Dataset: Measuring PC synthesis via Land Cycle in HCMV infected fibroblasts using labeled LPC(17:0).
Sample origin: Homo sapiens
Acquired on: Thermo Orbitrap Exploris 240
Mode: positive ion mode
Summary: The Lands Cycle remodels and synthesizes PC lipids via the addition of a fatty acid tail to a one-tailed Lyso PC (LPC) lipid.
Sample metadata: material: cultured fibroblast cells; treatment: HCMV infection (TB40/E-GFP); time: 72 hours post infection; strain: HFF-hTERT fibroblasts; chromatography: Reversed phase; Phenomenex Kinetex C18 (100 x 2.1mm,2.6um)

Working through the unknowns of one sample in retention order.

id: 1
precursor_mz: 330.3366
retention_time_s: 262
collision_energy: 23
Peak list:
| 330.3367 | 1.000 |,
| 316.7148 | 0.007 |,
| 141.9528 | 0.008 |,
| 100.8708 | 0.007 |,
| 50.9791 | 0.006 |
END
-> Tentative composition C20H44NO2+.

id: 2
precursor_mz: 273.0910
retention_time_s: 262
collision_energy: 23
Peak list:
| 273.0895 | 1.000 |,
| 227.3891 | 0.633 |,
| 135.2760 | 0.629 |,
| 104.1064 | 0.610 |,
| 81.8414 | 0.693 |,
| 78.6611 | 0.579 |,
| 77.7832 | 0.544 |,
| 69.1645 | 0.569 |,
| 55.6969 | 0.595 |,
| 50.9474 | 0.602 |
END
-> Tentative composition C19H13O2+. This scan alone may not settle the call. Much of the strong signal is not assigned to this ion.

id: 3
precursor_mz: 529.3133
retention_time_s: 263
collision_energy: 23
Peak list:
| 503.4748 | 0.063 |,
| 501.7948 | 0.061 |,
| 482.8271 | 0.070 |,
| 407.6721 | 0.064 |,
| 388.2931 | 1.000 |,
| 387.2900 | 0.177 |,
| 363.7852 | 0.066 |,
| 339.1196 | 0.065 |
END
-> Tentative composition C27H47NO7P+. What was isolated is the M+1 isotope of that ion.

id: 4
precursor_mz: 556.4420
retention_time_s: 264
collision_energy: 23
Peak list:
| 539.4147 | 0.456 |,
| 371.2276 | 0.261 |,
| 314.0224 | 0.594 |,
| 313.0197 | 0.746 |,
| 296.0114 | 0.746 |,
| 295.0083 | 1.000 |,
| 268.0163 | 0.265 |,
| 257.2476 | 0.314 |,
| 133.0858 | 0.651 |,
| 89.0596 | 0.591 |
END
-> Composition C28H62NO9+; not identified further. The spectrum may be mixed.

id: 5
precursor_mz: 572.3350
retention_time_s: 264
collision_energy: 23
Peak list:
| 572.3345 | 0.169 | precursor,
| 555.4122 | 0.048 |,
| 526.2186 | 0.131 |,
| 511.2155 | 0.031 |,
| 511.1740 | 0.152 |,
| 452.1848 | 0.060 |,
| 184.0732 | 1.000 | C5H15NO4P+,
| 167.9799 | 0.045 |,
| 133.0860 | 0.051 |,
| 89.0597 | 0.039 |
END
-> Tentative composition C29H51NO8P+. This scan alone may not settle the call. (p = 0.71) The spectrum may be mixed.

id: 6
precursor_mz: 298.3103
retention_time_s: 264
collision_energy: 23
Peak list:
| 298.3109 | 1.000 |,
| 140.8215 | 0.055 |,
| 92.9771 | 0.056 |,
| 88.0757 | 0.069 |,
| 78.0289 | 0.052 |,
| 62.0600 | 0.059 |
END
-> Tentative composition C19H40NO+.

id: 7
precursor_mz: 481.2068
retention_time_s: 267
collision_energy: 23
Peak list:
| 323.0758 | 0.112 | C15H15O8+,
| 313.0190 | 0.318 | C12H9O10+,
| 295.0083 | 1.000 | C12H7O9+,
| 276.9979 | 0.128 |,
| 267.0134 | 0.642 | C11H7O8+,
| 251.0186 | 0.113 | C11H7O7+,
| 249.0028 | 0.740 |,
| 223.0237 | 0.512 | C10H7O6+,
| 221.0082 | 0.115 |,
| 57.0699 | 0.064 | C4H9+
END
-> Likely formula C24H32O10 ([M+H]+, ion C24H33O10+). (p = 0.78)

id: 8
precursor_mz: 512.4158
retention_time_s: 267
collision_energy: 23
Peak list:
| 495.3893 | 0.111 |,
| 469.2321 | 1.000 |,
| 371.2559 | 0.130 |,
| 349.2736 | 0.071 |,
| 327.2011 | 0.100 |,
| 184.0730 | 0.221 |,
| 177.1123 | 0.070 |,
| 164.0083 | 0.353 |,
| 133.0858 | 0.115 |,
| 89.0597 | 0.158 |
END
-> Composition C26H58NO8+; not identified further. This scan alone may not settle the call. Much of the strong signal is not assigned to this ion. The spectrum may be mixed.

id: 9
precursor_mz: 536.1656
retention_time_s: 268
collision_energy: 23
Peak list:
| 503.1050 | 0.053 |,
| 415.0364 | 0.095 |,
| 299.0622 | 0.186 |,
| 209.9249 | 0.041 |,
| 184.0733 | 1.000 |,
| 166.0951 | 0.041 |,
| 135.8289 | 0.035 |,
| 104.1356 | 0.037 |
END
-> Reads as siloxane background ion. (p = 0.95) The spectrum may be mixed.

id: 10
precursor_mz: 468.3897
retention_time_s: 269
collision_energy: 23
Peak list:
| 451.3630 | 0.688 | C24H51O7+ (loss of NH3),
| 283.1751 | 0.733 | C12H27O7+,
| 207.8138 | 0.405 |,
| 158.0846 | 0.385 |,
| 143.0805 | 0.459 |,
| 133.0864 | 0.954 |,
| 98.8613 | 0.418 |,
| 89.0598 | 1.000 |,
| 85.1017 | 0.370 | C6H13+
END
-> Likely formula C24H50O7 ([M+NH4]+, ion C24H54NO7+). (p = 0.78).
Candidates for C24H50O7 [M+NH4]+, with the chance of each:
Hexaethylene glycol monododecyl ether, CCCCCCCCCCCCOCCOCCOCCOCCOCCOCCO 0.46
something else 0.54

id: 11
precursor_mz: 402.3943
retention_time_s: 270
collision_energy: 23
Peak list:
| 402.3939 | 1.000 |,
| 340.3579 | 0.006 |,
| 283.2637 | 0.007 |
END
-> Tentative composition C24H52NO3+. This scan alone may not settle the call.

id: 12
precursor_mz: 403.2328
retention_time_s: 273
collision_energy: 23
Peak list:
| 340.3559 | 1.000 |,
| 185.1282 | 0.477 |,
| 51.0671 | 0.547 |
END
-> Tentative composition C20H35O8+.

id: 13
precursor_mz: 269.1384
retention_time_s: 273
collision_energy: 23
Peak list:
| 157.0133 | 1.000 | C6H5O5+,
| 139.0025 | 0.922 |,
| 91.9772 | 0.134 |,
| 64.0350 | 0.138 |,
| 57.0699 | 0.238 | C4H9+
END
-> Likely formula C14H20O5 ([M+H]+, ion C14H21O5+). Likely class: Furans. (p = 0.80)

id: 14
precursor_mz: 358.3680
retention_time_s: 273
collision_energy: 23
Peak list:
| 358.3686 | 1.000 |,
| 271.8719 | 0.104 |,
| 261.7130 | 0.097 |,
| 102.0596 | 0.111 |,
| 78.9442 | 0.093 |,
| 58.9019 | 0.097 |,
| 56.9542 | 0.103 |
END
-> Tentative composition C22H48NO2+. This scan alone may not settle the call.

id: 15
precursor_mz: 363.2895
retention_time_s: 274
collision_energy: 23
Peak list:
| 363.2891 | 1.000 | precursor,
| 271.2419 | 0.158 | C20H31+ (loss of C3H8O3),
| 205.1948 | 0.099 | C15H25+,
| 121.1011 | 0.073 | C9H13+,
| 107.0856 | 0.062 | C8H11+,
| 95.0854 | 0.077 | C7H11+,
| 93.0698 | 0.093 | C7H9+,
| 89.0598 | 0.064 |,
| 81.0698 | 0.082 | C6H9+,
| 67.0541 | 0.066 | C5H7+
END
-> Tentative composition C23H39O3+. May be an in-source fragment. (p = 0.83)

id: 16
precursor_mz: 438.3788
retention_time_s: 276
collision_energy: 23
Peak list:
| 421.3531 | 1.000 | C23H49O6+ (loss of NH3),
| 375.3841 | 0.378 |,
| 239.1489 | 0.988 | C10H23O6+,
| 133.0862 | 0.385 |,
| 89.0598 | 0.454 |
END
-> Likely formula C23H48O6 ([M+NH4]+, ion C23H52NO6+). Likely class: Organooxygen compounds. (p = 0.86).
Candidates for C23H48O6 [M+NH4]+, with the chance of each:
2-[2-[2-[2-(2-tridecoxyethoxy)ethoxy]ethoxy]ethoxy]ethanol, CCCCCCCCCCCCCOCCOCCOCCOCCOCCO 0.25
something else 0.75

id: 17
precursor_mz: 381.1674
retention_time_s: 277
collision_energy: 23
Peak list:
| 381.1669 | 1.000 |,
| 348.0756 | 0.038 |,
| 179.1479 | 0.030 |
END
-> Tentative composition C21H26NaO5+. Another ion of the same compound would help confirm this.

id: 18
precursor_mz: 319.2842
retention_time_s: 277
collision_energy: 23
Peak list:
| 301.2891 | 1.000 |,
| 175.1479 | 0.263 | C13H19+,
| 137.1323 | 0.260 | C10H17+,
| 123.1167 | 0.497 | C9H15+,
| 109.1010 | 0.576 | C8H13+,
| 95.0854 | 0.825 | C7H11+,
| 83.0855 | 0.273 | C6H11+,
| 81.0696 | 0.381 | C6H9+,
| 75.0776 | 0.264 |,
| 59.0640 | 0.252 |
END
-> Tentative composition C18H39O4+. This scan alone may not settle the call. (p = 0.78)

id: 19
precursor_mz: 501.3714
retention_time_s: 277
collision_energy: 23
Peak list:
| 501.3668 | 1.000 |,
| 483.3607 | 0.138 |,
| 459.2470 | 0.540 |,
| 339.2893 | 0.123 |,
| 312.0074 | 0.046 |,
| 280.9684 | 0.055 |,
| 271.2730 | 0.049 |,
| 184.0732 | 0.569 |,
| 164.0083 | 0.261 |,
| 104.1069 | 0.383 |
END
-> Mass differences fit H2O to 483.3607. No confident formula. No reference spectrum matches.

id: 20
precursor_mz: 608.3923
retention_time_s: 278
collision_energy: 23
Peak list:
| 608.3926 | 0.574 | precursor,
| 540.2349 | 0.037 |,
| 524.2724 | 0.044 |,
| 282.9256 | 0.056 |,
| 184.0733 | 1.000 | C5H15NO4P+
END
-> Tentative composition C30H59NO9P+. This scan alone may not settle the call. (p = 0.80)

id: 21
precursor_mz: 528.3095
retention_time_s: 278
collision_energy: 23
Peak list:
| 495.3387 | 0.042 |,
| 485.2548 | 0.133 | C24H40NO7P+•,
| 484.2527 | 0.056 |,
| 387.2891 | 0.904 | C25H39O3+,
| 266.1745 | 0.041 | C15H24NO3+,
| 185.0772 | 0.257 |,
| 184.0731 | 1.000 | C5H15NO4P+,
| 133.0858 | 0.097 |,
| 100.8952 | 0.041 |,
| 89.0597 | 0.054 |
END
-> Tentative composition C27H47NO7P+. This scan alone may not settle the call. (p = 0.80)

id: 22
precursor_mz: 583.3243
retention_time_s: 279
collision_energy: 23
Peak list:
| 525.2758 | 0.101 |,
| 464.9564 | 0.085 |,
| 341.3047 | 1.000 | C21H41O3+,
| 317.0641 | 0.166 |,
| 263.2822 | 0.083 |,
| 155.0102 | 0.629 | C3H8O5P+,
| 127.0745 | 0.072 | C7H11O2+,
| 71.0851 | 0.070 | C5H11+
END
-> Probably LPI 18:0, C27H53O12P, as [M+H-H2O]+. (p = 0.74)

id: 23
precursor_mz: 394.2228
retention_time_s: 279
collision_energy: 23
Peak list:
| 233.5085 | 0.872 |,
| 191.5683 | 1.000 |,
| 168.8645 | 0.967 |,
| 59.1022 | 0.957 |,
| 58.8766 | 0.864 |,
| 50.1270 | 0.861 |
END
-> Tentative composition C21H32NO6+. This scan alone may not settle the call. Much of the strong signal is not assigned to this ion. The spectrum may be mixed.

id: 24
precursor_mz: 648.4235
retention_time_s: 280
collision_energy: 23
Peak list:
| 648.4261 | 0.356 | precursor,
| 602.2058 | 0.052 |,
| 459.8145 | 0.036 |,
| 438.6974 | 0.037 |,
| 388.9472 | 0.031 |,
| 202.0891 | 0.063 |,
| 184.0734 | 1.000 | C5H15NO4P+,
| 109.0868 | 0.032 |
END
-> Tentative composition C33H63NO9P+. (p = 0.63)

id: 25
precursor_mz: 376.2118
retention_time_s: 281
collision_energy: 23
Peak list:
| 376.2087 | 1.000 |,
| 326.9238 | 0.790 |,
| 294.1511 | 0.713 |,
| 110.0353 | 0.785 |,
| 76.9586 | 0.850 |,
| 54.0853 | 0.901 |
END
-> Tentative composition C21H30NO5+. This scan alone may not settle the call. The spectrum may be mixed.

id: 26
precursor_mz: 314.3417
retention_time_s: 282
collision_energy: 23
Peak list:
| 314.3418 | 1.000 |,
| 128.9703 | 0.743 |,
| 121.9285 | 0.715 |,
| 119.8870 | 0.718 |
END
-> Composition C20H44NO+; not identified further. This scan alone may not settle the call. Much of the strong signal is not assigned to this ion.

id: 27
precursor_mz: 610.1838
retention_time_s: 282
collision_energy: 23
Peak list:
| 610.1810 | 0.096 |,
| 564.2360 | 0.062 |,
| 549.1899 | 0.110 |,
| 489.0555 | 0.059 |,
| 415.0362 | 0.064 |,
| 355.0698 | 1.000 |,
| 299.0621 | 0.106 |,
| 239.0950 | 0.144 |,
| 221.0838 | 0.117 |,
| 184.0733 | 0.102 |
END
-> Reads as siloxane background ion. (p = 0.95)

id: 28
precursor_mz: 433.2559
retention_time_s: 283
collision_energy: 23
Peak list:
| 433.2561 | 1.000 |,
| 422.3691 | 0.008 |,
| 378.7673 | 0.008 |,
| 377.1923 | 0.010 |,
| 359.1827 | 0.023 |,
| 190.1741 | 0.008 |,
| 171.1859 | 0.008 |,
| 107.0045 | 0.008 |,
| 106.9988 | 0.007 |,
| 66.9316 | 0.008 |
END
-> Tentative composition C23H38NaO6+.

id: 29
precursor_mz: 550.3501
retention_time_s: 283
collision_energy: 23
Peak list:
| 550.3507 | 0.197 | precursor,
| 507.2487 | 0.096 |,
| 184.0734 | 1.000 | C5H15NO4P+,
| 164.0082 | 0.042 |
END
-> Tentative composition C27H53NO8P+. Likely class: Glycerophospholipids. (p = 0.87)

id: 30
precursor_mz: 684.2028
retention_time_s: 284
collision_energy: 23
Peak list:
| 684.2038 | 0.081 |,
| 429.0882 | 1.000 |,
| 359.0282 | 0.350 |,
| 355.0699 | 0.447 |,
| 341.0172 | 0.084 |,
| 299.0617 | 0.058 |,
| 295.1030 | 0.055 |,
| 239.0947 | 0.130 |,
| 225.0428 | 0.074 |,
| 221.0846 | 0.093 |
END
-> Reads as siloxane background ion. (p = 0.95)

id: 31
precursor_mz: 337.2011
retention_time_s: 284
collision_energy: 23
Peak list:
| 337.1997 | 0.424 | precursor,
| 320.3025 | 1.000 |,
| 302.2930 | 0.569 |,
| 291.1956 | 0.421 | C18H27O3+ (loss of CH2O2),
| 281.1383 | 0.804 | C15H21O5+ (loss of C4H8),
| 253.1440 | 0.424 | C14H21O4+ (loss of C5H8O),
| 235.1331 | 0.742 | C14H19O3+,
| 217.1228 | 0.684 | C14H17O2+,
| 169.0132 | 0.667 | C7H5O5+,
| 158.8847 | 0.265 |
END
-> Composition C19H29O5+; not identified further. May be an in-source fragment. (p = 0.97)

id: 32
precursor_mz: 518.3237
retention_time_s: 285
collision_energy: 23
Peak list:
| 518.3207 | 0.041 | precursor,
| 475.2134 | 0.107 |,
| 459.2477 | 0.039 |,
| 457.2032 | 0.067 |,
| 377.3051 | 1.000 | C24H41O3+,
| 186.0782 | 0.097 |,
| 185.0770 | 0.049 |,
| 184.0736 | 0.122 | C5H15NO4P+
END
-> Tentative composition C26H49NO7P+. Likely class: Glycerophospholipids. (p = 0.66)

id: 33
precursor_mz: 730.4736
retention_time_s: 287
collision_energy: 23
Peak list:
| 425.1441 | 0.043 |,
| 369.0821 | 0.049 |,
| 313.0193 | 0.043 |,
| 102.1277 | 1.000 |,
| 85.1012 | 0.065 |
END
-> Formula candidates: C38H68NO12+, score 0.87. Assuming C38H68NO12+: fragments: 369.0821 C16H17O10+, 313.0193 C12H9O10+, 102.1277 C6H16N+, 85.1012 C6H13+. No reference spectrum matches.

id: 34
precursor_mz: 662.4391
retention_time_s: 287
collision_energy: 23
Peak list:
| 662.4393 | 0.391 | precursor,
| 184.0733 | 1.000 | C5H15NO4P+
END
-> Tentative composition C34H65NO9P+. (p = 0.53)
